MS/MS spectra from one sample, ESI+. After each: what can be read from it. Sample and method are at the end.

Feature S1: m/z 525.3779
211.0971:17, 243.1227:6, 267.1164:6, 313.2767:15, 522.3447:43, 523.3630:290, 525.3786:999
Likely formula C28H54O7 ([M+Na]+, ion C28H54NaO7+). Observed at 514 s.

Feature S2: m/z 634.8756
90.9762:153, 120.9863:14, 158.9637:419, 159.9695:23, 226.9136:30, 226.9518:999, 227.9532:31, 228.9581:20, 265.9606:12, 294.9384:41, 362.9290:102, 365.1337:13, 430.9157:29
Reads as inorganic or metal-containing ion. Observed at 709 s.

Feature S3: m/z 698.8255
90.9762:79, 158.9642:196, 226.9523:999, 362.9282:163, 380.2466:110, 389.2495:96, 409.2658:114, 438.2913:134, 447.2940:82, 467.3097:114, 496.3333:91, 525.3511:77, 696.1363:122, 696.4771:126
Reads as inorganic or metal-containing ion. This scan alone may not settle the call. Observed at 715 s.

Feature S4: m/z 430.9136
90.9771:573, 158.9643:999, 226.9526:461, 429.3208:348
Reads as salt cluster ion (C6H6O12Na7+). Observed at 609 s.

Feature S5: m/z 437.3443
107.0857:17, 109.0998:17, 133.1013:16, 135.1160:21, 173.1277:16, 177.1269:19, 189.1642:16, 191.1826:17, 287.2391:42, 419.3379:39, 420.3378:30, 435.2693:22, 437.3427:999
Best ion formula, uncertain: C30H45O2+. This scan alone may not settle the call. Observed at 534 s.

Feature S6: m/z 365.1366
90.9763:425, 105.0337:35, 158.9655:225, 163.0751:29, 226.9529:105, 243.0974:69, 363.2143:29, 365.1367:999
Best ion formula, uncertain: C20H22NaO5+. This scan alone may not settle the call. Observed at 624 s.

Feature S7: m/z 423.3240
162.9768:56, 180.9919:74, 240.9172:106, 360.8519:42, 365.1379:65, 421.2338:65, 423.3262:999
Best ion formula, uncertain: C27H44NaO2+. This ion alone may not settle the call. Observed at 536 s.

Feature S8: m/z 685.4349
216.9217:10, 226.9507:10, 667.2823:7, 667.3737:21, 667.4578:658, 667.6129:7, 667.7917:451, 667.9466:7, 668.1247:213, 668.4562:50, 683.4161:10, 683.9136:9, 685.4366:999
Ion formula C42H63NaO4P+; adduct and structure open. This ion alone may not settle the call. Much of the strong signal is not assigned to this ion. Observed at 680 s.

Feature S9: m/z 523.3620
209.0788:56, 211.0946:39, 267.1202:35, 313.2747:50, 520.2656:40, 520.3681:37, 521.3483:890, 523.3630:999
Best ion formula, uncertain: C28H52NaO7+. Observed at 516 s.

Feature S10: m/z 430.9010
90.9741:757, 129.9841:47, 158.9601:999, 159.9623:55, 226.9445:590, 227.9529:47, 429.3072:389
Reads as inorganic or metal-containing ion. Observed at 642 s.

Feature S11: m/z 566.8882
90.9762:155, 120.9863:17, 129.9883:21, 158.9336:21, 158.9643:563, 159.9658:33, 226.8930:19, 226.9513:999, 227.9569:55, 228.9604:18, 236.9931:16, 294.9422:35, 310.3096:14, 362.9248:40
Reads as inorganic or metal-containing ion. Observed at 684 s.

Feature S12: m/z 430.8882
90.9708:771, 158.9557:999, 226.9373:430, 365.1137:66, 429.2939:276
Reads as inorganic or metal-containing ion. Observed at 644 s.

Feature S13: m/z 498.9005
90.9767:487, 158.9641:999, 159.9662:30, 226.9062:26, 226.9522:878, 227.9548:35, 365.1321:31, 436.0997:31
Reads as salt cluster ion (C7H3O10F6Na6+). Observed at 683 s.

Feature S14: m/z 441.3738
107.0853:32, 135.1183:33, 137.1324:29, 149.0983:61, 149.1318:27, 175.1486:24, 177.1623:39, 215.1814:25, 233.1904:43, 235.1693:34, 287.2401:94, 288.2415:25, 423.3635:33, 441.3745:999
Ion formula C30H49O2+; adduct and structure open. This scan alone may not settle the call. Observed at 537 s.
Ranked candidates for C30H48O2 [M+H]+: 17% 11-oxo-alpha-amyrin, CC1CCC2(C)CCC3(C)C(=CC(=O)C4C5(C)CCC(O)C(C)(C)C5CCC43C)C2C1C; 4% 11-oxo-beta-amyrin, CC1(C)CCC2(C)CCC3(C)C(=CC(=O)C4C5(C)CCC(O)C(C)(C)C5CCC43C)C2C1; 79% other

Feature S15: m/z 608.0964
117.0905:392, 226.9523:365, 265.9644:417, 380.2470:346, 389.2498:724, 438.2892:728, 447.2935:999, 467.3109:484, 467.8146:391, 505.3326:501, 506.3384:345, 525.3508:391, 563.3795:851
Reads as inorganic or metal-containing ion. This scan alone may not settle the call. Observed at 627 s.

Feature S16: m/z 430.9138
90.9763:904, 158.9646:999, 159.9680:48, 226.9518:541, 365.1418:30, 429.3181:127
Reads as inorganic or metal-containing ion. Observed at 676 s.

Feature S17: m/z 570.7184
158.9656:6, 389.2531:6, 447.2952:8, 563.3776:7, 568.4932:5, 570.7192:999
Reads as inorganic or metal-containing ion. This scan alone may not settle the call. Observed at 601 s.

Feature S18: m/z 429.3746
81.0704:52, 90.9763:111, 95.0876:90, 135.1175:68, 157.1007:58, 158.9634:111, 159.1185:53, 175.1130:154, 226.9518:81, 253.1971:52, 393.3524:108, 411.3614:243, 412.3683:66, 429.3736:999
Likely formula C29H48O2 ([M+H]+, ion C29H49O2+). Class: Steroids and steroid derivatives. This scan alone may not settle the call. Observed at 564 s.
Ranked candidates for C29H48O2 [M+H]+: 27% CCC(CCC(C)C1CCC2C3C(=O)C=C4CC(O)CCC4(C)C3CCC12C)C(C)C; 8% CCC(CCC(C)C1CCC2C3C(C=O)=C4CC(O)CCC4(C)C3CCC12C)C(C)C; 4% Stigmastane-3,6-dione, CCC(CCC(C)C1CCC2C3CC(=O)C4CC(=O)CCC4(C)C3CCC12C)C(C)C; 3% CCC(CCC(C)C1CCC2C3C(=O)C(=O)C4CCCCC4(C)C3CCC12C)C(C)C; 58% other

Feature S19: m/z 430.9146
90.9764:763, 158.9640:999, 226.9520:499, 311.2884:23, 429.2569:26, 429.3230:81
Reads as inorganic or metal-containing ion. Observed at 707 s.

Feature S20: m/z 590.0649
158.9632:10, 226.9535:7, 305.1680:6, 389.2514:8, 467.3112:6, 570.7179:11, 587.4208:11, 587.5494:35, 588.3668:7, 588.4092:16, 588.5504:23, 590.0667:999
Reads as inorganic or metal-containing ion. Observed at 611 s.

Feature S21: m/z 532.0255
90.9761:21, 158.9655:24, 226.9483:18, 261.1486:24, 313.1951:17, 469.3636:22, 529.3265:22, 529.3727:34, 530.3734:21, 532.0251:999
Reads as inorganic or metal-containing ion. This scan alone may not settle the call. Observed at 576 s.

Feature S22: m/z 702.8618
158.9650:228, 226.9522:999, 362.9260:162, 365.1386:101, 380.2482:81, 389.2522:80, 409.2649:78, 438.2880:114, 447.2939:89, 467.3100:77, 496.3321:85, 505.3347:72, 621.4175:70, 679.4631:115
Reads as salt cluster ion (C7H14O21P2Na9+). This scan alone may not settle the call. Observed at 711 s.

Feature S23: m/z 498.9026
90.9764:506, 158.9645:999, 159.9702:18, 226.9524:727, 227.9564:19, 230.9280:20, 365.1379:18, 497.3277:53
Reads as salt cluster ion (C7H3O10F6Na6+). Observed at 718 s.

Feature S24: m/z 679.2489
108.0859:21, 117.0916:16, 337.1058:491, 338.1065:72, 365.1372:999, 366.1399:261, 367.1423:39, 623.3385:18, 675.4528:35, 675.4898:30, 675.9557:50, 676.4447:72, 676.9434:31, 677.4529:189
Tentative formulas, best first: C29H43O18+, score 0.13. Observed at 542 s.

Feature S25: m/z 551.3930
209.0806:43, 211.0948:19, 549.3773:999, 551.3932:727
Best ion formula, uncertain: C30H56NaO7+. This scan alone may not settle the call. Observed at 547 s.

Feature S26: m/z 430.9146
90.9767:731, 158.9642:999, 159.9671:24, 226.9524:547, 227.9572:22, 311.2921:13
Reads as inorganic or metal-containing ion. Observed at 731 s.

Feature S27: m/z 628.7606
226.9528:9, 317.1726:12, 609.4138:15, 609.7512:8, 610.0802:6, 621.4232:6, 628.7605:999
Reads as inorganic or metal-containing ion. This scan alone may not settle the call. Observed at 638 s.

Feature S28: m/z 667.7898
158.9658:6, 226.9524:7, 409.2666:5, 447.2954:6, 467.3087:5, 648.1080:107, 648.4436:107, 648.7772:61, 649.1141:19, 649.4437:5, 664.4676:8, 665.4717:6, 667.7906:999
Reads as inorganic or metal-containing ion. This scan alone may not settle the call. Observed at 670 s.

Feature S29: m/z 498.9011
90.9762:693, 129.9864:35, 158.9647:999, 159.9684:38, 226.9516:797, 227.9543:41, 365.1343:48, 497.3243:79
Reads as salt cluster ion (C7H3O10F6Na6+). Observed at 652 s.

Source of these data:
Organism or sample type: Homo sapiens
MS platform: impact
Sample metadata: method: C18 RP-UHPLC, positive mode, Bruker Maxis Impact
Project: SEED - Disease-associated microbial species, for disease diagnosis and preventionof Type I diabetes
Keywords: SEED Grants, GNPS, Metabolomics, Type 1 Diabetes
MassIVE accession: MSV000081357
